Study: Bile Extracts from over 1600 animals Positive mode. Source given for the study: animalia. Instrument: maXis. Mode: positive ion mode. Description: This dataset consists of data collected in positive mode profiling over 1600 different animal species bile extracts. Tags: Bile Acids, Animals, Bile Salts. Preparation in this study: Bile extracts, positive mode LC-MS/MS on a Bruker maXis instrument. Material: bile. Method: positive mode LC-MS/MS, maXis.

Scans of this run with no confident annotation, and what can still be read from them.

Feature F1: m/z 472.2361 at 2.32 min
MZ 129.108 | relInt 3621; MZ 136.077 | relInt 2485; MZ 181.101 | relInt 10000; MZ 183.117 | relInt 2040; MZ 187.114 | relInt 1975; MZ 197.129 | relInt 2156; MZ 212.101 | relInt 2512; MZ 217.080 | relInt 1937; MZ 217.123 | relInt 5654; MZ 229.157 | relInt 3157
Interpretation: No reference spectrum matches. No formula scored well. Small ions: 136.077 C8H10NO+. Possible markers: 136.077 (tyrosine immonium).

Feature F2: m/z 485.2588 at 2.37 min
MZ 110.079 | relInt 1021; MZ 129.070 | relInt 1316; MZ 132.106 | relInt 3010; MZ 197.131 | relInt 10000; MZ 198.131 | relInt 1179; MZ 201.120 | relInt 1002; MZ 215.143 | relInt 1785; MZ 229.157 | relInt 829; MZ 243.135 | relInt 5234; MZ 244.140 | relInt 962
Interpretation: Composition C22H37N4O8+; not identified further. A better scan would help confirm this.

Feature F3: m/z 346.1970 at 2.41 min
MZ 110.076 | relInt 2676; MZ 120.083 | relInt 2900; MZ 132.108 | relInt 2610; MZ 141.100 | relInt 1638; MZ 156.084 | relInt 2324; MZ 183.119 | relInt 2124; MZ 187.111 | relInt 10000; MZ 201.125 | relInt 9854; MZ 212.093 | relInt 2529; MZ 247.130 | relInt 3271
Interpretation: C15H28N3O6+; most likely C15H27N3O6 as [M+H]+. No structure assigned.
Peak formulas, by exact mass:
m/z 247.130 C10H19N2O5+ (C5H9NO lost)
m/z 212.093 C10H14NO4+
m/z 201.125 C9H17N2O3+
m/z 183.119 C14H15+
Candidates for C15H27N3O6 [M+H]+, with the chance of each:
Val-Asp-Ile, CCC(C)C(NC(=O)C(CC(=O)O)NC(=O)C(N)C(C)C)C(=O)O (0.32)
Leu-Asp-Val, CC(C)CC(N)C(=O)NC(CC(=O)O)C(=O)NC(C(=O)O)C(C)C (0.12)
Val-Asp-Leu, CC(C)CC(NC(=O)C(CC(=O)O)NC(=O)C(N)C(C)C)C(=O)O (0.05)
Ile-Asp-Val, CCC(C)C(N)C(=O)NC(CC(=O)O)C(=O)NC(C(=O)O)C(C)C (0.04)
something else (0.47)

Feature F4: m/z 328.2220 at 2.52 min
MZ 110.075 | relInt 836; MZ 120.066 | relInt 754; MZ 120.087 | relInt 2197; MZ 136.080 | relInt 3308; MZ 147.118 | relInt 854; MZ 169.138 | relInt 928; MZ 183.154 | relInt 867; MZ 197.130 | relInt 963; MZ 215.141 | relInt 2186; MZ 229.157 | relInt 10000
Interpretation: C16H30N3O4+; most likely C16H29N3O4 as [M+H]+. No structure assigned.
Peak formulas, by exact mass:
m/z 229.157 C11H21N2O3+ (C5H9NO lost)
m/z 215.141 C10H19N2O3+
m/z 197.130 C10H17N2O2+
m/z 147.118 C11H15+
m/z 120.066 C4H10NO3+
Candidates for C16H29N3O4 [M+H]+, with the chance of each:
Diprotin B, CC(C)CC(NC(=O)C1CCCN1C(=O)C(N)C(C)C)C(=O)O (0.28)
CCC(C)C(NC(=O)C1CCCN1C(=O)C(N)C(C)C)C(=O)O (0.11)
CC(NC(=O)C1CCC(CNC(=O)C(N)C(C)C)CC1)C(=O)O (0.07)
something else (0.54)

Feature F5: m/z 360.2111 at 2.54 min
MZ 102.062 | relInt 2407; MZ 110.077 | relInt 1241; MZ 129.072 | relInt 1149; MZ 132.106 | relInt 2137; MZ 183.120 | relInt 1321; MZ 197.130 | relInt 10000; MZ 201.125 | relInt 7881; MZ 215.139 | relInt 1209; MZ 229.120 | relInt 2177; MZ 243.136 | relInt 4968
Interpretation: C16H30N3O6+; most likely C16H29N3O6 as [M+H]+. No structure assigned.
Peak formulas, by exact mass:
m/z 243.136 C11H19N2O4+
m/z 229.120 C10H17N2O4+
m/z 215.139 C10H19N2O3+
m/z 201.125 C9H17N2O3+
m/z 197.130 C10H17N2O2+
m/z 129.072 C10H9+
Candidates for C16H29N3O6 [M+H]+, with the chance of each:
Val-Glu-Leu, CC(C)CC(NC(=O)C(CCC(=O)O)NC(=O)C(N)C(C)C)C(=O)O (0.13)
Val-Glu-Ile, CCC(C)C(NC(=O)C(CCC(=O)O)NC(=O)C(N)C(C)C)C(=O)O (0.05)
Glu-Val-Leu, CC(C)CC(NC(=O)C(NC(=O)C(N)CCC(=O)O)C(C)C)C(=O)O (0.04)
something else (0.78)

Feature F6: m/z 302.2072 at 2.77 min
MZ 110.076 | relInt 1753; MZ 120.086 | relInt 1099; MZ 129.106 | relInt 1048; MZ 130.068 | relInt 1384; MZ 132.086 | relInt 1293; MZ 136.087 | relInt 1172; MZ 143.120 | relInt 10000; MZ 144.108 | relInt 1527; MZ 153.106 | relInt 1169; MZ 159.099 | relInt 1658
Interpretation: Ion formula probably C14H28N3O4+. A better scan would help confirm this. Much of the strong signal is not assigned to this ion.

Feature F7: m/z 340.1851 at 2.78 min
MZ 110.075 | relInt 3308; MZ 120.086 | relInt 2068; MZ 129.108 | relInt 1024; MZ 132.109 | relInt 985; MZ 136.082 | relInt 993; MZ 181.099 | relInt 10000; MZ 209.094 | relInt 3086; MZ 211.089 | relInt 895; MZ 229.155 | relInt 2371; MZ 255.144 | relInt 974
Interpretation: Ion formula probably C16H26N3O5+. This ion alone may not settle the call.
Peak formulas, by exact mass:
m/z 229.155 C11H21N2O3+
m/z 211.089 C13H11N2O+
m/z 209.094 C10H13N2O3+
m/z 181.099 C9H13N2O2+

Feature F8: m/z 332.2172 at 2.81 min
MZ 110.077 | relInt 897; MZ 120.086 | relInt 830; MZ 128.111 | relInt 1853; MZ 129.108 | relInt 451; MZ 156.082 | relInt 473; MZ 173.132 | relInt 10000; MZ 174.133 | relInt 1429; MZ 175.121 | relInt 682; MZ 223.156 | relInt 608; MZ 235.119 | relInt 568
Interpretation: Ion formula probably C15H30N3O5+.
Peak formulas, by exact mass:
m/z 223.156 C10H23O5+
m/z 173.132 C13H17+
m/z 156.082 C11H10N+
Candidates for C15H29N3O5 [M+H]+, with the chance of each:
Ser-Leu-Leu, CC(C)CC(NC(=O)C(CC(C)C)NC(=O)C(N)CO)C(=O)O (0.14)
Ser-Ile-Ile, CCC(C)C(NC(=O)C(NC(=O)C(N)CO)C(C)CC)C(=O)O (0.06)
Thr-Val-Leu, CC(C)CC(NC(=O)C(NC(=O)C(N)C(C)O)C(C)C)C(=O)O (0.05)
something else (0.75)

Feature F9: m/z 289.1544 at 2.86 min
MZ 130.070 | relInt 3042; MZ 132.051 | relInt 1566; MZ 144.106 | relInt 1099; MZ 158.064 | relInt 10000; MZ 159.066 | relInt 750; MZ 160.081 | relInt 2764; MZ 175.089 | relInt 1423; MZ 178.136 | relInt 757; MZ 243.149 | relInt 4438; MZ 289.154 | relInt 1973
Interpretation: Composition C16H21N2O3+; not identified further. A better scan would help confirm this. Much of the strong signal is not assigned to this ion.

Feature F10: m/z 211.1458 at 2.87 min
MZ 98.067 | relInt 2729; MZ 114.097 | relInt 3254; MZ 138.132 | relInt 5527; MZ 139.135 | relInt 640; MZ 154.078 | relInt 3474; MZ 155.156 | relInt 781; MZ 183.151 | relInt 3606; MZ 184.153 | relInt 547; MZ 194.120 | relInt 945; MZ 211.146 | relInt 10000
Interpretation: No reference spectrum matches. No formula scored well. Neutral losses: NH3 to 194.120, CO to 183.151. Small ions: 155.156 C9H19N2+.

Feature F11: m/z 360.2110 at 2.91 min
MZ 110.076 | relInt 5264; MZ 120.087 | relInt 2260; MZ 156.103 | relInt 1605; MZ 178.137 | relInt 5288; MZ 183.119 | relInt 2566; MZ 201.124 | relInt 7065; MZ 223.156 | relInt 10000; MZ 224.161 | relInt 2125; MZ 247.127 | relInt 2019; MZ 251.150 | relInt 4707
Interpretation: C16H30N3O6+; most likely C16H29N3O6 as [M+H]+. No structure assigned. Likely class: Polypeptides. A better scan would help confirm this.
Peak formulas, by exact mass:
m/z 251.150 C11H23O6+
m/z 223.156 C10H23O5+
m/z 201.124 C9H17N2O3+
m/z 183.119 C14H15+
m/z 156.103 C8H14NO2+
Candidates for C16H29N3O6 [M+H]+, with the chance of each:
Asp-Ile-Ile, CCC(C)C(NC(=O)C(NC(=O)C(N)CC(=O)O)C(C)CC)C(=O)O (0.09)
Asp-Leu-Ile, CCC(C)C(NC(=O)C(CC(C)C)NC(=O)C(N)CC(=O)O)C(=O)O (0.06)
Asp-Leu-Leu, CC(C)CC(NC(=O)C(CC(C)C)NC(=O)C(N)CC(=O)O)C(=O)O (0.06)
Asp-Ile-Leu, CCC(C)C(NC(=O)C(N)CC(=O)O)C(=O)NC(CC(C)C)C(=O)O (0.06)
something else (0.73)

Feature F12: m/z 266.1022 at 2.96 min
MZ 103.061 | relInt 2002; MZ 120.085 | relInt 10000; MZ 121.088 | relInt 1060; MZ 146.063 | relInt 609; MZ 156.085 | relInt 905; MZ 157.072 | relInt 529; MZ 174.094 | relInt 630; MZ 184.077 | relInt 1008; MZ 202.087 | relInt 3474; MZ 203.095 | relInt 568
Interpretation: Ion formula probably C13H16NO5+. A better scan would help confirm this.

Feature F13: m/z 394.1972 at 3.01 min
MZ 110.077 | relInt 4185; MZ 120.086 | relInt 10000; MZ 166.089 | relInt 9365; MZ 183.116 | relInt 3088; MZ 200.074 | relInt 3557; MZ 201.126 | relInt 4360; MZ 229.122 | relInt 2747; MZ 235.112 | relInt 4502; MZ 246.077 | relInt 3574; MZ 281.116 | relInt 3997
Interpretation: C19H28N3O6+; most likely C19H27N3O6 as [M+H]+. No structure assigned.

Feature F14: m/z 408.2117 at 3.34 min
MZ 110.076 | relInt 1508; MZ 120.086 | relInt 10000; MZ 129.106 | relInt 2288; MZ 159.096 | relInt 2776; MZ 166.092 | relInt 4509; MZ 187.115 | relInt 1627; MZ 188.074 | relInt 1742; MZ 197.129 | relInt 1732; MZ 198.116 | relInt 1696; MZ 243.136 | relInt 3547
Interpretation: C20H30N3O6+; most likely C20H29N3O6 as [M+H]+. No structure assigned.

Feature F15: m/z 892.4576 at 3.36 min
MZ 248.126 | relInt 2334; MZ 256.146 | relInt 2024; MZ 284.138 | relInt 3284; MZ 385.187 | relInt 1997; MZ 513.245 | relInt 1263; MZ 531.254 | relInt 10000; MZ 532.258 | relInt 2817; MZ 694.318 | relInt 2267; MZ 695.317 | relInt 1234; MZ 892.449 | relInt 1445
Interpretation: Likely CC(C)C(N)C(=O)NC(C(=O)NC(Cc1ccc(O)cc1)C(=O)N1CCCC1C(=O)NC(Cc1c[nH]c2ccccc12)C(=O)NC(C(=O)NC(CCC(N)=O)C(=O)O)C(C)O)C(C)C or a close isomer (C44H61N9O11, [M+H]+). Likely class: Polypeptides.
Peak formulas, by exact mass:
m/z 256.146 C15H18N3O+
Candidates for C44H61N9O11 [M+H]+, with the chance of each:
CC(C)C(N)C(=O)NC(C(=O)NC(Cc1ccc(O)cc1)C(=O)N1CCCC1C(=O)NC(Cc1c[nH]c2ccccc12)C(=O)NC(C(=O)NC(CCC(N)=O)C(=O)O)C(C)O)C(C)C (0.76)
something else (0.24)

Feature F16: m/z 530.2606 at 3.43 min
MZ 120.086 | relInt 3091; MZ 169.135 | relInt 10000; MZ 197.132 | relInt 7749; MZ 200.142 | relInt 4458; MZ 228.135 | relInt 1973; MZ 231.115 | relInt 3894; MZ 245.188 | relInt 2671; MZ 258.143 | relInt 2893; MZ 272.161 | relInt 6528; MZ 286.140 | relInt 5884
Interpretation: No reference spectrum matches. No formula scored well. Small ions: 169.135 C9H17N2O+.

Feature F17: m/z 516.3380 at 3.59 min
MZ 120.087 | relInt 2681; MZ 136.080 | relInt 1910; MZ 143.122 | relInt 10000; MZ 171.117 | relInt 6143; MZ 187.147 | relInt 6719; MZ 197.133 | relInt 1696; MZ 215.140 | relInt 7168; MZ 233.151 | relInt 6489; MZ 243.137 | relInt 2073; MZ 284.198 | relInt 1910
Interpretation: C24H46N5O7+; most likely C24H45N5O7 as [M+H]+. No structure assigned. Likely class: Carboxylic acids and derivatives.
Peak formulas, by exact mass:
m/z 284.198 C14H26N3O3+
m/z 243.137 C11H19N2O4+
m/z 233.151 C10H21N2O4+
m/z 215.140 C10H19N2O3+
m/z 197.133 C15H17+
m/z 171.117 C13H15+

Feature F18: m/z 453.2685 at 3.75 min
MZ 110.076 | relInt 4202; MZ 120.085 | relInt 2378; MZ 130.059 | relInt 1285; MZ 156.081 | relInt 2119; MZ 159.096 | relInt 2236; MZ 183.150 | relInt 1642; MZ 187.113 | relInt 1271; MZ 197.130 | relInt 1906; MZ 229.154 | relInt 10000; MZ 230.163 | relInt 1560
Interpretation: Ion formula probably C22H37N4O6+. A better scan would help confirm this.
Peak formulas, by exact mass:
m/z 229.154 C11H21N2O3+
m/z 197.130 C10H17N2O2+
m/z 187.113 C13H15O+
m/z 183.150 C10H19N2O+
m/z 156.081 C11H10N+

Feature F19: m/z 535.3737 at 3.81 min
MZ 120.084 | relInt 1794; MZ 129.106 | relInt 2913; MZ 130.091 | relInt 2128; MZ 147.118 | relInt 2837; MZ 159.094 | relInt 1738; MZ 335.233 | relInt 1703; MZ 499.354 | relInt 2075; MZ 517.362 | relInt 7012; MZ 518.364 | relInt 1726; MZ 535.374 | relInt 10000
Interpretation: Composition C30H51N2O6+; not identified further.

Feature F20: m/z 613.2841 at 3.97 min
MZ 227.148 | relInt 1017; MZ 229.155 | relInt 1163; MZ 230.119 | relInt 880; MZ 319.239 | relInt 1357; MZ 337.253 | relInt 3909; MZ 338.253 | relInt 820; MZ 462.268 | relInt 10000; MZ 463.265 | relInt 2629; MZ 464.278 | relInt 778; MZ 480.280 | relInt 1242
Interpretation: Tentatively 3-Sulfocholyltaurine, CC(CCC(=O)NCCS(=O)(=O)O)C1CCC2C3C(O)CC4CC(OS(=O)(=O)O)CCC4(C)C3CC(O)C12C or a related isomer (C26H45NO10S2, [M+NH4]+). Likely class: Steroids and steroid derivatives.
Peak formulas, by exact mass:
m/z 338.253 C20H36NOS+
m/z 319.239 C19H31N2O2+
m/z 230.119 C14H16NO2+
m/z 229.155 C11H21N2O3+
m/z 227.148 C13H23OS+
Candidates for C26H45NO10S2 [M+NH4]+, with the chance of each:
3-Sulfocholyltaurine, CC(CCC(=O)NCCS(=O)(=O)O)C1CCC2C3C(O)CC4CC(OS(=O)(=O)O)CCC4(C)C3CC(O)C12C (0.27)
CC(CCC(=O)NCCS(=O)(=O)O)C1CCC2C3C(OS(=O)(=O)O)CC4CC(O)CCC4(C)C3CC(O)C12C (0.14)
CC(CCC(=O)NCCS(=O)(=O)O)C1CCC2C3C(O)CC4CC(O)CCC4(C)C3CC(OS(=O)(=O)O)C12C (in silico) (0.03)
something else (0.56)

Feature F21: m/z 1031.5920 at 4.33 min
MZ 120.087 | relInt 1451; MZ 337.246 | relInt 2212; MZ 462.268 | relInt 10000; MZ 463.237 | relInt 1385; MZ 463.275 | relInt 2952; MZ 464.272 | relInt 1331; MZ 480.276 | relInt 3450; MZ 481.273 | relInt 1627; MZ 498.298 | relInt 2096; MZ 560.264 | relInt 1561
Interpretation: Ion formula probably C52H91N2O14S2+.

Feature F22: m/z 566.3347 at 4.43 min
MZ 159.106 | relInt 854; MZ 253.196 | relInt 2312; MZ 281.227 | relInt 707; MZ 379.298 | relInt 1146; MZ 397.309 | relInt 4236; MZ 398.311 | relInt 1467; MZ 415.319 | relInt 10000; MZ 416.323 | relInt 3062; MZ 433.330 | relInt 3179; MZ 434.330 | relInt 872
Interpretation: Composition C27H52NO9S+; not identified further.

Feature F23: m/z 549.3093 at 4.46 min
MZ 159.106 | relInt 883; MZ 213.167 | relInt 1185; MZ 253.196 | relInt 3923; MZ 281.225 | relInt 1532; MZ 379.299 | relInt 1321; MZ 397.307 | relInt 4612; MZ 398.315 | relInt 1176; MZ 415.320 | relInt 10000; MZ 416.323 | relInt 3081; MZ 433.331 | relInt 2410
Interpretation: Composition C27H49O9S+; not identified further. A better scan would help confirm this. Much of the strong signal is not assigned to this ion.

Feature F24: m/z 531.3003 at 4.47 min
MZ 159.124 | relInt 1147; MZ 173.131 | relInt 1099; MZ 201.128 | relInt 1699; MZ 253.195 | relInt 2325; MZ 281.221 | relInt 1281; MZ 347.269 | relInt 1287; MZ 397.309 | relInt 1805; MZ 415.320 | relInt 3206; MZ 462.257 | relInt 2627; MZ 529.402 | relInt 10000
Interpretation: Ion formula probably C27H47O8S+. A better scan would help confirm this. Much of the strong signal is not assigned to this ion.

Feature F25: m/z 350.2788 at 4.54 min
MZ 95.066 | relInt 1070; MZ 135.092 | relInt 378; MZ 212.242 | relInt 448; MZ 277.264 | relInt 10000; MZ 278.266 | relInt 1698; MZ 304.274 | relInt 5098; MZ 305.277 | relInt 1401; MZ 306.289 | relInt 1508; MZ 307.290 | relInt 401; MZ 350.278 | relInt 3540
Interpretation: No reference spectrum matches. Ranked ion formulas (unconfirmed): C20H36N3O2+ (score 0.73, explains 50%). The first would be C20H35N3O2 as [M+H]+. Assuming C20H36N3O2+: peaks explained: 304.274 C19H34N3+, 277.264 C18H33N2+. Neutral losses: CH2O2 to 304.274.

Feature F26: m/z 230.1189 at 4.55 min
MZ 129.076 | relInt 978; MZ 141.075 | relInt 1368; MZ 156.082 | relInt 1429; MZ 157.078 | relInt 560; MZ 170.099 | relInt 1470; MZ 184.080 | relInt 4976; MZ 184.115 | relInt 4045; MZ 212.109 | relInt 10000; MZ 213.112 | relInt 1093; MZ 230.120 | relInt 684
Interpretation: Ion formula probably C14H16NO2+. A better scan would help confirm this.

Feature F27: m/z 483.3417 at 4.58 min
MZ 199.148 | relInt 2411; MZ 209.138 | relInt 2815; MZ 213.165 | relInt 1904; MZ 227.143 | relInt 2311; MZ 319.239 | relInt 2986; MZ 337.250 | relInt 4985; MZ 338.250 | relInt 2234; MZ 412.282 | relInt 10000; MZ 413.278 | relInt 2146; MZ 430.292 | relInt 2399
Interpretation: Tentatively glycocholic acid, CC(CCC(=O)NCC(=O)O)C1CCC2C3C(O)CC4CC(O)CCC4(C)C3CC(O)C12C (C26H43NO6, [M+NH4]+). Likely class: Steroids and steroid derivatives.
Peak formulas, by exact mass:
m/z 337.250 C19H33N2O3+
m/z 319.239 C19H31N2O2+
m/z 227.143 C16H19O+
m/z 213.165 C16H21+
m/z 209.138 C9H21O5+
m/z 199.148 C15H19+
Candidates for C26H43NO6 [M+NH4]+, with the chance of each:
glycocholic acid, CC(CCC(=O)NCC(=O)O)C1CCC2C3C(O)CC4CC(O)CCC4(C)C3CC(O)C12C (0.66)
something else (0.34)

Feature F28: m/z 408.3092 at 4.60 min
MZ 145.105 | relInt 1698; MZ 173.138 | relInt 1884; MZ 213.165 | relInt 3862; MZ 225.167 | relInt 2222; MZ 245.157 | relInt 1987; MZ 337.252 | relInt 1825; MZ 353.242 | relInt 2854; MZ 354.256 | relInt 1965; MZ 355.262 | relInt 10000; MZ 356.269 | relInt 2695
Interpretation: C24H42NO4+; most likely C24H38O4 as [M+NH4]+. No structure assigned.

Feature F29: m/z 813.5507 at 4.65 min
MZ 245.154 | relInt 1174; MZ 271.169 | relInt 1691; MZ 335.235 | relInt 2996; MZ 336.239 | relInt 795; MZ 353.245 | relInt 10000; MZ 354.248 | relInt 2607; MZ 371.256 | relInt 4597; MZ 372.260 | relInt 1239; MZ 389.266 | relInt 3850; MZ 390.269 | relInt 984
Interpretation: Composition C48H77O10+; not identified further. A better scan would help confirm this.

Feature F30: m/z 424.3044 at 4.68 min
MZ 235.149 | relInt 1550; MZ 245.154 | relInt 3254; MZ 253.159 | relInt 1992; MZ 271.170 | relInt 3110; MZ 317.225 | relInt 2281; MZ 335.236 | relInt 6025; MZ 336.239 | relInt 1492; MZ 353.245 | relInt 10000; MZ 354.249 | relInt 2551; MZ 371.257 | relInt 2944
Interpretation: Composition C24H42NO5+; not identified further.

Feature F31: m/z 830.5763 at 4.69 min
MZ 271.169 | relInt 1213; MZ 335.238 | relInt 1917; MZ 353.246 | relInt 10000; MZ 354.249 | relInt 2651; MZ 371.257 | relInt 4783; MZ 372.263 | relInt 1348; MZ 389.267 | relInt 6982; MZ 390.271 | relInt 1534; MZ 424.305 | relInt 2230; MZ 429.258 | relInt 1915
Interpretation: Composition C48H80NO10+; not identified further. This ion alone may not settle the call.

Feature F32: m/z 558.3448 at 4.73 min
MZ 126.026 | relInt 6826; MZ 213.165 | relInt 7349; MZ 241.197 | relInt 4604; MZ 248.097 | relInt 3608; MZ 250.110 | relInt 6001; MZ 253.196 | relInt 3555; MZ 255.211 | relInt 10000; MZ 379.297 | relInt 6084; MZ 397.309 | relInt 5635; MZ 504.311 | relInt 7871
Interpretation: Tentatively CC(CCCC(C)C1CCC2C3C(O)CC4CC(O)CCC4(C)C3CC(O)C12C)C(=O)NCCS(=O)(=O)O or a related isomer (C29H51NO7S, [M+H]+). Likely class: Steroids and steroid derivatives.
Peak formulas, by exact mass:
m/z 255.211 C19H27+
m/z 253.196 C19H25+
m/z 248.097 C10H18NO4S+
m/z 241.197 C18H25+
m/z 213.165 C16H21+
Candidates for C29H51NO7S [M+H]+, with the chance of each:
CC(CCCC(C)C1CCC2C3C(O)CC4CC(O)CCC4(C)C3CC(O)C12C)C(=O)NCCS(=O)(=O)O (0.27)
CC(CCCC(C)C1C(O)CC2C3C(O)CC4CC(O)CCC4(C)C3CCC21C)C(=O)NCCS(=O)(=O)O (in silico) (0.06)
CC(CCCC(C)C1CCC2C3C(O)CC4CC(O)CC(O)C4(C)C3CCC12C)C(=O)NCCS(=O)(=O)O (0.05)
something else (0.62)

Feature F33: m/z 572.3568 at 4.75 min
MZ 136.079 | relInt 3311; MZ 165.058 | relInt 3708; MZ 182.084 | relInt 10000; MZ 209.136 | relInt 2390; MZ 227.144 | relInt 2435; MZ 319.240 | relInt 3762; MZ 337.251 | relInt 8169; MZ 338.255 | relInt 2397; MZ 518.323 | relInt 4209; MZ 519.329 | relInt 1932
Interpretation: Composition C33H50NO7+; not identified further.

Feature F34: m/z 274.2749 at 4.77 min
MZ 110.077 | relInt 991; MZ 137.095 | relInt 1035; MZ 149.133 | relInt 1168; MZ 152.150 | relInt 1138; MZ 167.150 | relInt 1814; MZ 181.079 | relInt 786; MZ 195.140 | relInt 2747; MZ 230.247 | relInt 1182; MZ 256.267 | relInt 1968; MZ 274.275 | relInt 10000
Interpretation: Composition C16H36NO2+; not identified further. A better scan would help confirm this.
